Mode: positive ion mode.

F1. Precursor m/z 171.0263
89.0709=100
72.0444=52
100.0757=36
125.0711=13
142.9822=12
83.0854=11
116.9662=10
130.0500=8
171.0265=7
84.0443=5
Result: Best ion formula, uncertain: C5H8NaO5+. Another ion of the same compound would help confirm this. Retention 2.8 min.

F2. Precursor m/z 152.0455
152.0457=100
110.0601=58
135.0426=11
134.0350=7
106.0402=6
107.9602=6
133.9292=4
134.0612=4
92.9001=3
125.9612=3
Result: C6H6N3O2+; most likely C6H5N3O2 as [M+H]+. No structure assigned. Retention 3.1 min.

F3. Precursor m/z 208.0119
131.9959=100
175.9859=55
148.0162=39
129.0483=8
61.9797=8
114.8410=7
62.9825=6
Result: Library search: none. Formula candidates: C4H7N3O5P+ 0.36; C5H7ClN3O4+ 0.26. Neutral losses: CH4O to 175.9859. Retention 3.1 min.

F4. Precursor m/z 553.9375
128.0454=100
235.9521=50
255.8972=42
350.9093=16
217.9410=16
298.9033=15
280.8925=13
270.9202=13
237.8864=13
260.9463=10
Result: Likely inorganic or metal-containing ion. Confidence 0.65. Retention 3.1 min.

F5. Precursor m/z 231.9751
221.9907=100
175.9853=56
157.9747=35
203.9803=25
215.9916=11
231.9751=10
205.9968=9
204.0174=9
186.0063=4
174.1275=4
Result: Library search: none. Formula: undetermined. Neutral losses: CO to 203.9803, C2H2O3 to 157.9747. Retention 3.1 min.

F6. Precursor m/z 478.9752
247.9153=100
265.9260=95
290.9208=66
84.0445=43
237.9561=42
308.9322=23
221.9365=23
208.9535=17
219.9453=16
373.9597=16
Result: Likely inorganic or metal-containing ion. Confidence 0.65. Retention 3.2 min.

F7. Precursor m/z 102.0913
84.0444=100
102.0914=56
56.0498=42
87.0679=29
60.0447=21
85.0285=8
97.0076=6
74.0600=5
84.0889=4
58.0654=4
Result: Composition C5H12NO+; not identified further. Retention 3.2 min.

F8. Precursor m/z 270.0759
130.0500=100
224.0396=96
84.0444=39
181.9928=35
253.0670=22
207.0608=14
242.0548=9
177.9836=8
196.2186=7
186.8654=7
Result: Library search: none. Formula: undetermined. By mass alone: 130.0500 C5H8NO3+, 84.0444 C4H6NO+. Commonly read as 84.0444 (glutamate or glutamine fragment), though other structures fit. Retention 3.2 min.

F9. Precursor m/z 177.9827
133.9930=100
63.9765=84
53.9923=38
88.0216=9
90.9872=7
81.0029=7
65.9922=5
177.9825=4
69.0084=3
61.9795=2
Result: Best ion formula, uncertain: C4H3ClN3O3+. What was isolated is the M+2 isotope of that ion. Retention 3.3 min.

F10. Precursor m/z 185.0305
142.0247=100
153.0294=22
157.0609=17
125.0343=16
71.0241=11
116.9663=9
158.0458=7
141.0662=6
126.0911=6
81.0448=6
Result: C5H5N4O4+; most likely C5H4N4O4 as [M+H]+. No structure assigned. Confidence 0.87. Retention 3.4 min.
Assigned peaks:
- m/z 142.0247 C4H4N3O3+ (HNCO lost)
- m/z 81.0448 C4H5N2+
- m/z 71.0241 C2H3N2O+
Chance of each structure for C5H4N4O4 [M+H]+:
- 5-Hydroxyisourate, O=C1N=C(O)C2(O)NC(O)=NC2=N1 36%
- 3,7-dihydroxypurine-2,6-dione, O=c1[nH]c(=O)n(O)c2ncn(O)c12 9%
- 1,3,6,8-Tetraazaspiro[4.4]nonane-2,4,7,9-tetrone, O=C1NC(=O)C2(N1)NC(=O)NC2=O 4%
- other 51%

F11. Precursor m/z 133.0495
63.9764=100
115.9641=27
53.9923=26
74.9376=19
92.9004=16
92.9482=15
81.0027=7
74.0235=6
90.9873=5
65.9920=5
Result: Best ion formula, uncertain: C5H9O4+. Much of the strong signal is not assigned to this ion. Retention 3.4 min.

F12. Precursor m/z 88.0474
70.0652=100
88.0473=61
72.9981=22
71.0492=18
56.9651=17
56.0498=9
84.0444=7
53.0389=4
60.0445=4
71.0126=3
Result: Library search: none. Formula: undetermined. Retention 3.5 min.

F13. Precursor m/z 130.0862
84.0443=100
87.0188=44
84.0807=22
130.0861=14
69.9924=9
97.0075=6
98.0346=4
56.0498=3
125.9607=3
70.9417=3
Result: Composition C6H12NO2+; not identified further. This scan alone may not settle the call. Confidence 0.98. Retention 3.7 min.
Assigned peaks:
- m/z 130.0861 C6H12NO2+ (precursor)
- m/z 84.0807 C5H10N+ (CH2O2 lost)
- m/z 84.0443 C4H6NO+ (C2H6O lost)

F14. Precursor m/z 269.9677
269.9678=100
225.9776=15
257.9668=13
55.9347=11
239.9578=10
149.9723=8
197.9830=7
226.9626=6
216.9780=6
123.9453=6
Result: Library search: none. Formula: undetermined. Neutral losses: CH2O to 239.9578, HNCO to 226.9626, CO2 to 225.9776. Retention 3.8 min.

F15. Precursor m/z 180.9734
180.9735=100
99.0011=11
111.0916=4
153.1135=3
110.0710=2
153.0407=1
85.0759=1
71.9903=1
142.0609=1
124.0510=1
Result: C3H5N2O3S2+; most likely C3H4N2O3S2 as [M+H]+. No structure assigned. This scan alone may not settle the call. Confidence 0.86. Retention 3.8 min.
Assigned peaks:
- m/z 180.9735 C3H5N2O3S2+ (precursor)
- m/z 99.0011 C3H3N2S+ (H2O3S lost)
- m/z 71.9903 C2H2NS+
Chance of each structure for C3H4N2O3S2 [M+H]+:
- 2-amino-1,3-thiazole-4-sulfonic acid, Nc1nc(S(=O)(=O)O)cs1 25%
- 2-amino-1,3-thiazole-5-sulfonic acid, Nc1ncc(S(=O)(=O)O)s1 3%
- other 72%

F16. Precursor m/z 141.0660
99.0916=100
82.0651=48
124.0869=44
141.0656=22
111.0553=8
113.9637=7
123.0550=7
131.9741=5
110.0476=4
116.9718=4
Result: Composition C6H9N2O2+; not identified further. This scan alone may not settle the call. Retention 3.8 min.

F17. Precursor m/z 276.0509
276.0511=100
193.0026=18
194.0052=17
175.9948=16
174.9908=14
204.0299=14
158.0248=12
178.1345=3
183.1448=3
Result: C8H15NNaO6S+; most likely C8H15NO6S as [M+Na]+. No structure assigned. Class: Carboxylic acids and derivatives. Another ion of the same compound would help confirm this. Confidence 0.92. Retention 4.0 min.
Assigned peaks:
- m/z 276.0511 C8H15NNaO6S+ (precursor)
- m/z 204.0299 C5H11NNaO4S+ (C3H4O2 lost)
- m/z 158.0248 C4H9NNaO2S+

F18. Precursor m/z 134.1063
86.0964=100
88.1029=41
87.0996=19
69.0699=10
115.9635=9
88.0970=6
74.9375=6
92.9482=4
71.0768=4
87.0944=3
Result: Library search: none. Formula: undetermined. By mass alone: 86.0964 C5H12N+, 69.0699 C5H9+. Commonly read as 86.0964 (leucine or isoleucine immonium), though other structures fit. Retention 4.4 min.

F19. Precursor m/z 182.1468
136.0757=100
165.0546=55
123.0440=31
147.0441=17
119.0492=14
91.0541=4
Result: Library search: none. Formula: undetermined. Retention 4.4 min.

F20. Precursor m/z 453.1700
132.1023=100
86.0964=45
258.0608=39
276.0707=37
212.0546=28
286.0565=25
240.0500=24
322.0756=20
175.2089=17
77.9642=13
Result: Best ion formula, uncertain: C17H29N2O12+. Class: Carboxylic acids and derivatives. Confidence 0.70. Retention 4.5 min.
Assigned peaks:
- m/z 322.0756 C11H16NO10+
- m/z 276.0707 C10H14NO8+
- m/z 258.0608 C10H12NO7+
- m/z 240.0500 C10H10NO6+
- m/z 212.0546 C9H10NO5+
- m/z 132.1023 C6H14NO2+
- m/z 86.0964 C5H12N+

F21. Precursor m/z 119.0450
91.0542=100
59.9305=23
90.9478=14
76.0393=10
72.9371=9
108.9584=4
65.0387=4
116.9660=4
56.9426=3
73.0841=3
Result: C3H7N2O3+; most likely C3H6N2O3 as [M+H]+. No structure assigned. Much of the strong signal is not assigned to this ion. Retention 4.8 min.

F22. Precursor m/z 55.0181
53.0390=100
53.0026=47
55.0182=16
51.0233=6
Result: Composition C3H3O+; not identified further. May be an in-source fragment. Retention 4.9 min.

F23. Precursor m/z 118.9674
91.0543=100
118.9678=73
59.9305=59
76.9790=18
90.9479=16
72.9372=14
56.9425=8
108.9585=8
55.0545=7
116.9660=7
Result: Likely inorganic or metal-containing ion. Confidence 0.80. Retention 5.2 min.

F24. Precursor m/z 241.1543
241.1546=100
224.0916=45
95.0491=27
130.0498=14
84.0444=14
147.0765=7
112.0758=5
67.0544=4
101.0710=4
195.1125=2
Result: Best ion formula, uncertain: C12H21N2O3+. This scan alone may not settle the call. Confidence 0.82. Retention 5.5 min.
Assigned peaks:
- m/z 241.1546 C12H21N2O3+ (precursor)
- m/z 195.1125 C10H15N2O2+ (C2H6O lost)
- m/z 147.0765 C5H11N2O3+ (C7H10 lost)
- m/z 130.0498 C5H8NO3+
- m/z 112.0758 C6H10NO+
- m/z 101.0710 C4H9N2O+
- m/z 95.0491 C6H7O+
- m/z 84.0444 C4H6NO+
- m/z 67.0544 C5H7+

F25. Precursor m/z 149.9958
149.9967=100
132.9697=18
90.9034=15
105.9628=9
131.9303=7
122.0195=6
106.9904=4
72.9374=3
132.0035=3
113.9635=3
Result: Likely inorganic or metal-containing ion. Confidence 0.65. Retention 5.5 min.

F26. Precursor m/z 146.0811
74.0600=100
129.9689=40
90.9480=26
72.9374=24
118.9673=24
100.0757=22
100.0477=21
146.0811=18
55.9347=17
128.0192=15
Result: Composition C6H12NO3+; not identified further. Retention 5.6 min.

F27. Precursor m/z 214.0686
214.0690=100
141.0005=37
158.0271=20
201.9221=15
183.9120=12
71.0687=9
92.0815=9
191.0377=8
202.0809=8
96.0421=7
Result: Composition C7H13NNaO5+; not identified further. Another ion of the same compound would help confirm this. Retention 5.6 min.

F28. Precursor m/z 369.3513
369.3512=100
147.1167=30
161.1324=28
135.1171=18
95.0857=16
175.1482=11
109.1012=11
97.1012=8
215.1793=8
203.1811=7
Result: Tentatively 5-beta-cholestan-3-beta,6-beta-diol, CC(C)CCCC(C)C1CCC2C3CC(O)C4CC(O)CCC4(C)C3CCC12C or a related isomer (C27H48O2, [M+H-2H2O]+). Class: Steroids and steroid derivatives. Confidence 0.66. Retention 5.9 min.
Assigned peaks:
- m/z 369.3512 C27H45+ (precursor)
- m/z 215.1793 C16H23+
- m/z 175.1482 C13H19+
- m/z 161.1324 C12H17+
- m/z 147.1167 C11H15+
- m/z 135.1171 C10H15+
- m/z 109.1012 C8H13+
- m/z 97.1012 C7H13+
- m/z 95.0857 C7H11+

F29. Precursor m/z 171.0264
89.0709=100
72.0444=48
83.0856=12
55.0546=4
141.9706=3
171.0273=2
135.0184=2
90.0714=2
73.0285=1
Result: Best ion formula, uncertain: C5H8NaO5+. Another ion of the same compound would help confirm this. Retention 6.0 min.

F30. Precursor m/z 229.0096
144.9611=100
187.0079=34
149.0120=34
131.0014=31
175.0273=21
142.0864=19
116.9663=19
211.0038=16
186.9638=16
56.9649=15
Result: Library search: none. Formula: undetermined. Neutral losses: C3H6 to 186.9638. Retention 6.1 min.

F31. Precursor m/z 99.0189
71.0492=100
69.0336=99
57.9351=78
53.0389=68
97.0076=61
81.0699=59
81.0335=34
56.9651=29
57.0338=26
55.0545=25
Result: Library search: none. Formula: undetermined. Retention 6.2 min.

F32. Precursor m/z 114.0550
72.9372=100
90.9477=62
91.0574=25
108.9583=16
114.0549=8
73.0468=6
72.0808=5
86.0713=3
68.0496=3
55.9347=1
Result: Best ion formula, uncertain: C5H8NO2+. May be an in-source fragment. Much of the strong signal is not assigned to this ion. Retention 6.5 min.

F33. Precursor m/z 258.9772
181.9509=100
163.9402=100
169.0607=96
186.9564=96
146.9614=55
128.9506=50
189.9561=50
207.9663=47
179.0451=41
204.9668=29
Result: Likely inorganic or metal-containing ion. Confidence 0.80. Retention 6.8 min.

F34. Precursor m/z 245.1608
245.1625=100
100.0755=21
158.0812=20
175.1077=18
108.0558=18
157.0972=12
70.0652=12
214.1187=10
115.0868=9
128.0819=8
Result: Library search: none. Formula candidates: C10H21N4O3+ 0.41. Neutral losses: CH5N to 214.1187. By mass alone: 158.0812 C7H12NO3+, 157.0972 C7H13N2O2+, 128.0819 C5H10N3O+, 115.0868 C5H11N2O+, 100.0755 C5H10NO+, 70.0652 C4H8N+. Commonly read as 70.0652 (proline immonium), though other structures fit. Retention 6.8 min.

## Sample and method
Organism: Homo sapiens
Preparation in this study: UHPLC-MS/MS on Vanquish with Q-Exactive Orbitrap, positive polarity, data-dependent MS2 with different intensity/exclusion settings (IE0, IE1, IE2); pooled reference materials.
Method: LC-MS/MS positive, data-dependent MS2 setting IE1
Material: cord serum
Study: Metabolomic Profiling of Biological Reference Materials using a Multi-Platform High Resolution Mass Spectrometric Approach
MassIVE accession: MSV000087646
